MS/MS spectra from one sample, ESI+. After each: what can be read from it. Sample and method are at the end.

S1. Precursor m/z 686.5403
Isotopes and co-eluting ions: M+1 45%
57.0341; 14 = C3H5O+
57.0705; 64 = C4H9+
59.0497; 100 = C3H7O+
69.0704; 6 = C5H9+
71.0860; 80 = C5H11+
73.0288; 4 = C3H5O2+
73.0651; 4 = C4H9O+
83.0857; 5 = C6H11+
85.1013; 77 = C6H13+
87.0442; 19 = C4H7O2+
89.0597; 44 = C4H9O2+
99.0803; 4
99.1168; 13 = C7H15+
101.0597; 11 = C5H9O2+
101.0963; 6 = C6H13O+
103.0756; 3
110.0360; 7
115.0751; 7 = C6H11O2+
117.0910; 38 = C6H13O2+
133.0859; 41 = C6H13O3+
139.1479; 5 = C10H19+
141.1638; 19 = C10H21+
175.1323; 7 = C9H19O3+
177.1118; 11 = C8H17O4+
199.2054; 7 = C13H27O+
221.1378; 7 = C10H21O5+
257.2462; 17
279.1807; 6 = C13H27O6+
297.1908; 5 = C13H29O7+
337.2216; 4 = C16H33O7+
355.2336; 13 = C16H35O8+
395.2643; 6
413.2752; 6 = C19H41O9+
471.3176; 4 = C22H47O10+
669.5143; 11 = C35H73O11+ (NH3 lost)
686.5405; 58 = precursor
Annotation?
Ion C35H76NO11+, likely [M+NH4]+ of C35H72O11; structure open. Likely class: Organooxygen compounds. RT = 915 s Collision energy 30.
Ranked candidates for C35H72O11 [M+NH4]+: 0.20 CCCCCCCCCCOCC(C)OCC(C)OCC(C)OCC(C)OCC(C)OCCOCCOCCOCCOCCO (in silico) | 0.80 something else

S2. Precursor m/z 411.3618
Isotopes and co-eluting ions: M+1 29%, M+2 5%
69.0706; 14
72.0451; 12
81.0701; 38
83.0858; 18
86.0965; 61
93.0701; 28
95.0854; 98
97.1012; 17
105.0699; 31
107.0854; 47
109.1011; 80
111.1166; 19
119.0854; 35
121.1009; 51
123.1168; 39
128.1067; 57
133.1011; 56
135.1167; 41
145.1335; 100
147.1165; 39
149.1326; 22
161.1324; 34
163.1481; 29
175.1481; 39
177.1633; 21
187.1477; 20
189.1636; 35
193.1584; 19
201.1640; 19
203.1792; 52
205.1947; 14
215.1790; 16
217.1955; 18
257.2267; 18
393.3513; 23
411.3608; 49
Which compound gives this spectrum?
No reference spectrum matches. Formula: undetermined. Mass differences fit H2O to 393.3513. By mass alone: 163.1481 C12H19+, 161.1324 C12H17+, 149.1326 C11H17+, 147.1165 C11H15+, 145.1335 C7H17N2O+, 135.1167 C10H15+, 133.1011 C10H13+, 128.1067 C7H14NO+, 123.1168 C9H15+, 121.1009 C9H13+, 119.0854 C9H11+, 111.1166 C8H15+, 109.1011 C8H13+, 107.0854 C8H11+, 105.0699 C8H9+, 97.1012 C7H13+, 95.0854 C7H11+, 93.0701 C7H9+, 86.0965 C5H12N+, 83.0858 C6H11+, 81.0701 C6H9+. RT = 919 s Collision energy 30.

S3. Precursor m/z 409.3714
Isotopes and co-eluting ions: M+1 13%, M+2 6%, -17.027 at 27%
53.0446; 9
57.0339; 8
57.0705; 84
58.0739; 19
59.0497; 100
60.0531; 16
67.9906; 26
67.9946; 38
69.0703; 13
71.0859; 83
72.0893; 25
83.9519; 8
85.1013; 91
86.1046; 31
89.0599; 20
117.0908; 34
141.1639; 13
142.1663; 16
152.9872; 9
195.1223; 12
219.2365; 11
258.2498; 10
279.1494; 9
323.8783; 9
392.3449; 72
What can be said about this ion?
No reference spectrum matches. Formula: undetermined. Mass differences fit NH3 to 392.3449. By mass alone: 141.1639 C10H21+, 117.0908 C6H13O2+, 89.0599 C4H9O2+, 85.1013 C6H13+, 71.0859 C5H11+, 69.0703 C5H9+, 59.0497 C3H7O+, 57.0705 C4H9+, 57.0339 C3H5O+. RT = 916 s Collision energy 30.

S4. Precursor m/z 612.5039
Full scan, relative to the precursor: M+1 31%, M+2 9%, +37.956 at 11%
57.0340; 13 = C3H5O+
57.0705; 61 = C4H9+
59.0497; 100 = C3H7O+
68.0565; 7
71.0859; 83 = C5H11+
73.0573; 7
85.1013; 97 = C6H13+
87.0441; 16 = C4H7O2+
89.0597; 37
97.1010; 8 = C7H13+
99.1170; 18 = C7H15+
101.0960; 11 = C6H13O+
117.0908; 57 = C6H13O2+
141.1632; 43 = C10H21+
175.1330; 8 = C9H19O3+
184.8002; 8
199.2057; 12 = C13H27O+
205.1435; 17 = C10H21O4+
217.9489; 7
233.1750; 12 = C12H25O4+
236.0507; 8
257.2471; 31 = C16H33O2+
263.1853; 9 = C13H27O5+
281.1971; 9
315.2892; 19 = C19H39O3+
432.8856; 8
595.4767; 28 = C32H67O9+ (NH3 lost)
612.5040; 73 = precursor
What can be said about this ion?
Best ion formula, uncertain: C32H70NO9+. This spectrum alone may not be enough to confirm it. RT = 949 s Collision energy 30.
Ranked candidates for C32H66O9 [M+NH4]+: 0.27 CCCCCCCCCCCCCCCCOCCOCCOCCOCCOCCOCCOCCOCCO | 0.73 something else

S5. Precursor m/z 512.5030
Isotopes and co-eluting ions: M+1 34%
56.9420; 2
56.9451; 5
57.0705; 5 = C4H9+
67.8946; 2
70.0656; 5 = C4H8N+
71.0860; 4 = C5H11+
85.1014; 3 = C6H13+
88.0758; 11 = C4H10NO+
95.0855; 1
102.0913; 8 = C5H12NO+
256.2634; 59 = C16H34NO+
257.2670; 4
274.2738; 4 = C16H36NO2+
283.2632; 53 = C18H35O2+
284.2663; 5
512.5036; 100 = precursor
Best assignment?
Composition C32H66NO3+; not identified further. A better scan would help confirm this. RT = 924 s Collision energy 30.

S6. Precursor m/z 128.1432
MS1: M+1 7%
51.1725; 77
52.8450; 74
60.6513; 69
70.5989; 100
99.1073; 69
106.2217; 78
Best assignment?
Composition C8H18N+; not identified further. A better scan would help confirm this. Much of the strong signal is not assigned to this ion. RT = 1031 s Collision energy 30.

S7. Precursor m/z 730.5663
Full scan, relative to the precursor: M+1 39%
57.0341; 12 = C3H5O+
57.0705; 41 = C4H9+
59.0498; 100 = C3H7O+
60.0531; 3
69.0704; 5 = C5H9+
71.0860; 50 = C5H11+
72.0893; 2
73.0289; 5 = C3H5O2+
73.0654; 3
83.0859; 4 = C6H11+
85.1014; 48 = C6H13+
87.0442; 20 = C4H7O2+
89.0598; 37 = C4H9O2+
99.0804; 4 = C6H11O+
99.1169; 6 = C7H15+
101.0598; 4 = C5H9O2+
101.0961; 4
110.0365; 7
115.0753; 8 = C6H11O2+
117.0910; 23 = C6H13O2+
133.0859; 14 = C6H13O3+
139.1479; 2
141.1639; 10 = C10H21+
149.0235; 5 = C8H5O3+
175.1326; 5 = C9H19O3+
177.1121; 9 = C8H17O4+
193.0502; 6 = C10H9O4+
199.2051; 3
206.0576; 3
233.1746; 3
257.2472; 6 = C16H33O2+
281.1006; 2
341.2169; 6 = C15H33O8+
381.2464; 2
399.2592; 3
730.5669; 35 = precursor
Annotation?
Ion C37H80NO12+, likely [M+NH4]+ of C37H76O12; structure open. Likely class: Organooxygen compounds. RT = 917 s Collision energy 30.
Ranked candidates for C37H76O12 [M+NH4]+: 0.21 CCCCCCCCCCOCC(C)OCC(C)OCC(C)OCC(C)OCC(C)OCCOCCOCCOCCOCCOCCO (in silico) | 0.79 something else

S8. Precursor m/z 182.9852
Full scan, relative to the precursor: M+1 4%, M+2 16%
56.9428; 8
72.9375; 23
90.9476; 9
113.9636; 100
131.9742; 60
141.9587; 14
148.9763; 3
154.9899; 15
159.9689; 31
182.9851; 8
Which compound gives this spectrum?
Reads as inorganic or metal-containing ion. RT = 943 s Collision energy 30.

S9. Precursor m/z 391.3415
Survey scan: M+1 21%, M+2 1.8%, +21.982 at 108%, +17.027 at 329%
57.0340; 7 = C3H5O+
57.0705; 80 = C4H9+
59.0497; 100 = C3H7O+
69.0703; 6 = C5H9+
71.0860; 100 = C5H11+
83.0857; 5 = C6H11+
85.1013; 93 = C6H13+
89.0599; 17
97.1008; 6 = C7H13+
99.1168; 16 = C7H15+
101.0960; 5 = C6H13O+
117.0909; 49 = C6H13O2+
133.0856; 10
139.1482; 4 = C10H19+
141.1638; 31 = C10H21+
149.0232; 13
158.1174; 3
175.1323; 6 = C9H19O3+
181.1956; 3
193.1437; 4
195.1228; 10 = C8H19O5+
199.2057; 9 = C13H27O+
233.1733; 3
251.1841; 11
257.2474; 4 = C16H33O2+
264.2321; 2
300.0281; 3
391.3412; 24 = precursor
What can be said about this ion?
Tentatively CCCCCCCCCCOCC(C)OCC(C)OCC(C)OCC(C)O or a related isomer (C22H46O5, [M+H]+). Likely class: Organooxygen compounds. RT = 914 s Collision energy 30.
Ranked candidates for C22H46O5 [M+H]+: 0.53 CCCCCCCCCCOCC(C)OCC(C)OCC(C)OCC(C)O | 0.11 2-[2-[2-(2-decoxypropoxy)propoxy]propoxy]propan-1-ol, CCCCCCCCCCOC(C)COC(C)COC(C)COC(C)CO | 0.36 something else

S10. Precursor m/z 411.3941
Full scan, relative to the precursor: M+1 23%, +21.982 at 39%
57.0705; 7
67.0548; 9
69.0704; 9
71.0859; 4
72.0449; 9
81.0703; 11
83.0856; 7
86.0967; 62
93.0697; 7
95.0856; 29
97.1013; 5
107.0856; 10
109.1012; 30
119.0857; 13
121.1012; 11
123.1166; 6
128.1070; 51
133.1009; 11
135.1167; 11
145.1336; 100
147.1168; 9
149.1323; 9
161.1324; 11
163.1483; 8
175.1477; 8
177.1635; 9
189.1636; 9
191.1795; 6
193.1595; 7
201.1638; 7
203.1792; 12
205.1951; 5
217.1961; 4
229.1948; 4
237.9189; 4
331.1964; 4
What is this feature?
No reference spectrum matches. Candidate ion formulas, none certain: C25H51N2O2+ 0.84. If right, neutral C25H50N2O2, [M+H]+. Assuming C25H51N2O2+: assigned ions: 205.1951 C15H25+, 203.1792 C15H23+, 201.1638 C15H21+, 193.1595 C13H21O+, 191.1795 C14H23+, 189.1636 C14H21+, 177.1635 C13H21+, 175.1477 C13H19+, 163.1483 C12H19+, 161.1324 C12H17+, 149.1323 C11H17+, 147.1168 C11H15+, 145.1336 C7H17N2O+, 135.1167 C10H15+, 133.1009 C10H13+, 128.1070 C7H14NO+, 123.1166 C9H15+, 121.1012 C9H13+, 119.0857 C9H11+, 109.1012 C8H13+, 107.0856 C8H11+, 97.1013 C7H13+, 95.0856 C7H11+, 93.0697 C7H9+, 86.0967 C5H12N+, 83.0856 C6H11+, 81.0703 C6H9+, 72.0449 C3H6NO+, 69.0704 C5H9+, 67.0548 C5H7+, 57.0705 C4H9+. RT = 918 s Collision energy 30.

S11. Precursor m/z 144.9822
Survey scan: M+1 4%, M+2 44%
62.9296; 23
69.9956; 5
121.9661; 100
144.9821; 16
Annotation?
Reads as inorganic or metal-containing ion. A better scan would help confirm this. RT = 972 s Collision energy 30.

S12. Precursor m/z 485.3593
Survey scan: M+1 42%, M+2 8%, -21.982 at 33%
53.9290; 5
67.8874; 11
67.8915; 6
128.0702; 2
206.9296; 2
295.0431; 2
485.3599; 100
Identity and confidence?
Composition C29H50NaO4+; not identified further. Another ion of the same compound would help confirm this. RT = 918 s Collision energy 30.

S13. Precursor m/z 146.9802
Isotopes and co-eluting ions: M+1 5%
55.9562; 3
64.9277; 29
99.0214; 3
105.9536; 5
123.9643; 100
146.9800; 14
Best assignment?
Reads as inorganic or metal-containing ion. RT = 1031 s Collision energy 30.

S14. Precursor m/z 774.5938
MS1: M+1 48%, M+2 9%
57.0341; 16 = C3H5O+
57.0705; 36 = C4H9+
59.0497; 100 = C3H7O+
69.0703; 4
71.0860; 44 = C5H11+
73.0288; 7 = C3H5O2+
73.0652; 3
83.0859; 4
85.1013; 42 = C6H13+
87.0441; 23 = C4H7O2+
89.0597; 38 = C4H9O2+
99.0804; 6 = C6H11O+
99.1169; 5 = C7H15+
101.0597; 2
101.0962; 4
102.0682; 2
103.0388; 3
108.0849; 2
110.0360; 9
115.0752; 6 = C6H11O2+
117.0908; 27 = C6H13O2+
133.0855; 19 = C6H13O3+
141.1638; 7 = C10H21+
175.1326; 6 = C9H19O3+
177.1121; 7 = C8H17O4+
184.0731; 7
193.0490; 5 = C10H9O4+
206.0578; 2
233.1756; 3
237.0774; 2
246.7202; 2
257.2472; 3
281.1017; 3
385.2422; 3
772.2784; 3
774.5925; 21 = precursor
What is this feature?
Ion C39H84NO13+, likely [M+NH4]+ of C39H80O13; structure open. RT = 916 s Collision energy 30.
Ranked candidates for C39H80O13 [M+NH4]+: 0.21 CCCCCCCCCCOCC(C)OCC(C)OCC(C)OCC(C)OCC(C)OCCOCCOCCOCCOCCOCCOCCO (in silico) | 0.79 something else

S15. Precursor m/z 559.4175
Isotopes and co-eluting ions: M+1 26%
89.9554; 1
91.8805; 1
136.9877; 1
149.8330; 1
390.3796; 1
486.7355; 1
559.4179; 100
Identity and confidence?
Composition C29H60NaO8+; not identified further. Another ion of the same compound would help confirm this. RT = 926 s Collision energy 30.

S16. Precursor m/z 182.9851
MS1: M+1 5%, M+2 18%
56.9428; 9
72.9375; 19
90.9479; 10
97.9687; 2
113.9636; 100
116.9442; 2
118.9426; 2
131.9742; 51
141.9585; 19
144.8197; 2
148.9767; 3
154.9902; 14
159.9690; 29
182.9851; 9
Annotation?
Reads as inorganic or metal-containing ion. RT = 975 s Collision energy 30.

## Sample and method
Instrument: Thermo Scientific Q Exactive Plus
MassIVE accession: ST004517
